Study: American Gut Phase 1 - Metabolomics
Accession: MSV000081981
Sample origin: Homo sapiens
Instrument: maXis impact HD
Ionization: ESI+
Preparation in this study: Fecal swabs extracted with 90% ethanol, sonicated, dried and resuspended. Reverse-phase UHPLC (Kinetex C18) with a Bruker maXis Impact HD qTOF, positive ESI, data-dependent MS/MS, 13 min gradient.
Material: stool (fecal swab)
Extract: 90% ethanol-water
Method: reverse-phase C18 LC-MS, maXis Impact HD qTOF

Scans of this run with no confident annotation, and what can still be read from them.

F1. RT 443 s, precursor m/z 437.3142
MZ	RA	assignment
89.060	24
95.087	6	C7H11+
117.091	3
133.087	35
175.097	4
177.113	24
199.132	4
219.125	3
221.133	4
240.238	4
283.265	100	C18H35O2+ (loss of C10H6N2)
284.268	16
285.265	3
327.297	3
ID: Best ion formula, uncertain: C28H41N2O2+. A better scan would help confirm this. Estimated probability 0.83.

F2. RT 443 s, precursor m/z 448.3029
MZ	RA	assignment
89.061	7
95.090	7
98.985	10
133.084	9
171.136	21
188.103	8
217.106	7	C10H17O5+
255.232	18	C16H31O2+ (loss of C10H11NO3)
281.152	7
282.984	6
283.174	6
283.263	100	C18H35O2+ (loss of C8H7NO3)
284.263	25
427.417	7
ID: Best ion formula, uncertain: C26H42NO5+. A better scan would help confirm this. Estimated probability 0.89.

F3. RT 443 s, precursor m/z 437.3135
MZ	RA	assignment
87.042	3
89.061	22
90.063	3
95.083	4
97.102	4
98.985	6
102.068	3
121.104	4
124.081	3
133.086	23
177.112	9
283.263	100	C18H35O2+ (loss of C10H6N2)
284.266	6
435.301	4
ID: Best ion formula, uncertain: C28H41N2O2+. A better scan would help confirm this. Estimated probability 0.81.

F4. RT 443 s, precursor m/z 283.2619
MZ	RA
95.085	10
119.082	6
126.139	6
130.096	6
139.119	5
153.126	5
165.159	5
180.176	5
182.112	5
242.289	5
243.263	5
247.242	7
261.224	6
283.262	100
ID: The ion is C18H35O2+. A better scan would help confirm this.

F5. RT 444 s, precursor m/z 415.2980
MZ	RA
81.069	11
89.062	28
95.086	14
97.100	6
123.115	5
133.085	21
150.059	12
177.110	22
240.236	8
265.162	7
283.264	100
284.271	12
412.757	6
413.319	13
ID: By mass alone: 95.086 C7H11+, 81.069 C6H9+. Formula: undetermined. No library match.

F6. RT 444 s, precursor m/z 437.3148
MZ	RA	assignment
89.059	19
131.072	5
133.086	35
151.128	3
175.089	4
177.111	7
221.138	4
239.237	7	C16H31O+ (loss of C12H10N2O)
283.264	100	C18H35O2+ (loss of C10H6N2)
284.266	20
311.254	3
377.268	5
434.268	3
434.781	4
ID: Best ion formula, uncertain: C28H41N2O2+. A better scan would help confirm this. Estimated probability 0.83.

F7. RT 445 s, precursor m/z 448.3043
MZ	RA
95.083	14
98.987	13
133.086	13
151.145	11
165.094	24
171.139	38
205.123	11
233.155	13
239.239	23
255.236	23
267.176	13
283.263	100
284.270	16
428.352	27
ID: Best ion formula, uncertain: C26H42NO5+.

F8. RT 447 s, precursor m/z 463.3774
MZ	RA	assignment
125.100	5
149.099	16
165.092	51	C10H13O2+
166.100	9
173.017	5
189.124	7
205.125	24
206.135	5
273.180	6
283.262	5	C18H35O2+ (loss of C11H16O2)
289.213	5
427.355	100	C29H47O2+ (loss of 2 H2O)
428.360	30
429.374	6
ID: Best ion formula, uncertain: C29H51O4+. Estimated probability 0.83.

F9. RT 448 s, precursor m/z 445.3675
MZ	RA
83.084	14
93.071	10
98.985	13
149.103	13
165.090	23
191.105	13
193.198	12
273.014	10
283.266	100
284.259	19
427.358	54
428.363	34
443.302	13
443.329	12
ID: Best ion formula, uncertain: C29H49O3+. Much of the strong signal is not assigned to this ion.

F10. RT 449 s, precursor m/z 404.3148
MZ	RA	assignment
85.102	3
120.079	29	C6H11NNa+
121.083	3
166.088	46
239.230	2
283.264	100	C18H35O2+ (loss of C5H8NNaO)
284.266	25
285.273	4
359.331	2
404.312	4	C23H43NNaO3+ precursor
ID: Ion C23H43NNaO3+, likely [M+Na]+ of C23H43NO3; structure open. This ion alone may not settle the call. Estimated probability 0.86.

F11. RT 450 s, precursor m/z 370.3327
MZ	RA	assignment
86.097	61	C5H12N+
87.100	3
132.102	100	C6H14NO2+
196.085	4
200.158	3
217.196	3
239.232	4
253.088	4
283.265	6
329.693	4
343.124	5
352.359	4
354.255	4
368.744	4
ID: The ion is C22H44NO3+. A better scan would help confirm this. Estimated probability 0.98.

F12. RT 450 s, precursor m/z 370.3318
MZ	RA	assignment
83.082	5
86.096	49	C5H12N+
89.060	2
132.103	100	C6H14NO2+
133.108	10
137.135	2
163.153	2
175.149	2
233.237	4
283.259	8
324.334	10
355.225	2
368.742	5
370.329	17	C22H44NO3+ precursor
ID: The ion is C22H44NO3+. A better scan would help confirm this. Estimated probability 0.98.

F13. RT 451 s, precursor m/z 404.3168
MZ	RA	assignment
120.081	40	C8H10N+
121.083	5
166.086	30	C9H12NO2+
167.090	3
239.232	2
283.262	100	C18H35O2+ (loss of C7H7NO)
284.268	19
285.266	4
358.314	5
385.297	3
404.323	6
ID: [M+H]+ of C25H41NO3; a weak lead is Phe-C16:0, CCCCCCCCCCCCCCCC(=O)NC(Cc1ccccc1)C(=O)O or something close to it. Class: Carboxylic acids and derivatives. Estimated probability 0.62.
Ranked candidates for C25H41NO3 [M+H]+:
- 0.62 Phe-C16:0, CCCCCCCCCCCCCCCC(=O)NC(Cc1ccccc1)C(=O)O
- 0.38 something else

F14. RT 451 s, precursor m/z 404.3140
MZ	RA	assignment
120.081	23	C8H10N+
121.087	5
137.060	3
149.056	2
165.076	3
166.087	53	C9H12NO2+
167.094	5
168.095	3
271.067	2
283.264	100	C18H35O2+ (loss of C5H8NNaO)
284.266	18
285.265	3
358.295	3
404.312	6	C23H43NNaO3+ precursor
ID: A weak lead: FA 18:1 amide of valine, C23H43NO3, [M+Na]+. This ion alone may not settle the call. Estimated probability 0.70.

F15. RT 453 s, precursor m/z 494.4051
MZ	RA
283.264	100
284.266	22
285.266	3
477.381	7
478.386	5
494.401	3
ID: The ion is C26H56NO7+. Much of the strong signal is not assigned to this ion.

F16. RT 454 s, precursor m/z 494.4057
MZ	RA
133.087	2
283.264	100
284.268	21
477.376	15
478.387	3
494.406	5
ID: The ion is C26H56NO7+. Much of the strong signal is not assigned to this ion.

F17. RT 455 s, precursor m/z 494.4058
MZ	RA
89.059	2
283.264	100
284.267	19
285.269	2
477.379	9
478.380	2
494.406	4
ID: The ion is C26H56NO7+. Much of the strong signal is not assigned to this ion.

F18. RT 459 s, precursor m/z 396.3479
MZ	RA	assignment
83.086	3
86.096	55	C5H12N+
107.086	3
109.098	3
111.118	2
132.102	100	C6H14NO2+
133.106	8
265.255	3
350.341	8	C23H44NO+ (loss of CH2O2)
351.340	2
378.340	8
394.221	2
394.297	2
396.347	33	C24H46NO3+ precursor
ID: Ion C24H46NO3+, likely [M+H]+ of C24H45NO3; structure open. Class: Carboxylic acids and derivatives. Estimated probability 0.98.

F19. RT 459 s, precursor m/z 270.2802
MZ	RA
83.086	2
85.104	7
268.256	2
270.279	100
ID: Best ion formula, uncertain: C17H36NO+.

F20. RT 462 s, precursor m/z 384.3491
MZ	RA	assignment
81.069	8	C6H9+
86.095	10
95.085	5	C7H11+
132.102	40	C6H14NO2+
133.102	7	C10H13+
141.167	8
142.123	15	C8H16NO+
184.170	5	C11H22NO+
193.200	6
213.172	6
321.313	13
338.344	100	C22H44NO+ (loss of CH2O2)
339.347	38
384.349	8	C23H46NO3+ precursor
ID: Ion C23H46NO3+, likely [M+H]+ of C23H45NO3; structure open. A better scan would help confirm this. Estimated probability 0.72.

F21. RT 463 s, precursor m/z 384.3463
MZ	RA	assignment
86.095	11
87.096	6
101.079	6
114.054	7	C5H8NO2+
132.102	43	C6H14NO2+
133.108	6
135.116	6
163.131	8
173.110	6
205.204	6
233.193	6
303.302	7
338.340	100	C22H44NO+ (loss of CH2O2)
339.343	11
ID: Ion C23H46NO3+, likely [M+H]+ of C23H45NO3; structure open. Class: Carboxylic acids and derivatives. Estimated probability 0.85.

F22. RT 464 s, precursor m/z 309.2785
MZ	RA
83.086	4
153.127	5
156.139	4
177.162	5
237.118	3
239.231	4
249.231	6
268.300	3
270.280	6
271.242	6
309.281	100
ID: Best ion formula, uncertain: C20H37O2+.

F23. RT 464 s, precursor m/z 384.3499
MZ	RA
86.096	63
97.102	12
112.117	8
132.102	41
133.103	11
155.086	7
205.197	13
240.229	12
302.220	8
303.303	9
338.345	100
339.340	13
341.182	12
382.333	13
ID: Mass differences fit CH2O2 to 338.345. By mass alone: 155.086 C12H11+, 97.102 C7H13+, 86.096 C5H12N+. Commonly read as 86.096 (leucine or isoleucine immonium), though other structures fit. Formula: undetermined. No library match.

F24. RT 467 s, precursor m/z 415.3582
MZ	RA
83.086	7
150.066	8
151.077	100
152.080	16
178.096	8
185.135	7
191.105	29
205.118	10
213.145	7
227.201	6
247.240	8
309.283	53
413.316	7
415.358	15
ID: Best ion formula, uncertain: C28H47O2+.

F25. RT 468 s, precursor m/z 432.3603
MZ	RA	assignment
149.097	5	C10H13O+
150.069	5
151.075	53	C9H11O2+
152.080	11
164.084	5
177.086	5
191.104	16
192.113	5	C10H14N3O+
205.124	6	C13H17O2+
414.296	6
414.348	100	C26H44N3O+ (loss of H2O)
415.351	33
430.379	5
432.355	11	C26H46N3O2+ precursor
ID: Best ion formula, uncertain: C26H46N3O2+. A better scan would help confirm this. Estimated probability 0.74.

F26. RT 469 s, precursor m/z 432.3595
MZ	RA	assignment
83.083	2
134.061	3
150.068	9
151.076	45	C9H11O2+
152.081	9
166.088	3
191.108	18	C12H15O2+
203.105	3
239.230	3
346.288	4
359.288	3
413.342	4
414.348	100	C26H44N3O+ (loss of H2O)
415.355	28	C26H45N3O+•
ID: Best ion formula, uncertain: C26H46N3O2+. A better scan would help confirm this. Estimated probability 0.77.

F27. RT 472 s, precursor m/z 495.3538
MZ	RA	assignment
89.060	21
133.086	35
134.088	4
155.098	8
171.138	10	C10H19O2+
177.112	21
199.124	5
199.172	4
221.138	6
227.198	8
267.262	3
311.295	100	C20H39O2+ (loss of C4H13N2O4P)
312.298	23
313.309	3
ID: Best ion formula, uncertain: C24H52N2O6P+. A better scan would help confirm this. Estimated probability 0.77.

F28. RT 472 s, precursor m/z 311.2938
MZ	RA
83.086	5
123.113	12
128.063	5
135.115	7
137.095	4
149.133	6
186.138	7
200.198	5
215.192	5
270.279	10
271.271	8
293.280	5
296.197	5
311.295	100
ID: Best ion formula, uncertain: C20H39O2+.

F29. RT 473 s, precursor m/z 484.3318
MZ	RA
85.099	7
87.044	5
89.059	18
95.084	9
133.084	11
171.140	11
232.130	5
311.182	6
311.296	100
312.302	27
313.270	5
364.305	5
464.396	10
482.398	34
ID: By mass alone: 89.059 C4H9O2+, 87.044 C4H7O2+. Commonly read as 89.059 (polyethylene glycol unit), though other structures fit. Formula: undetermined. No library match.
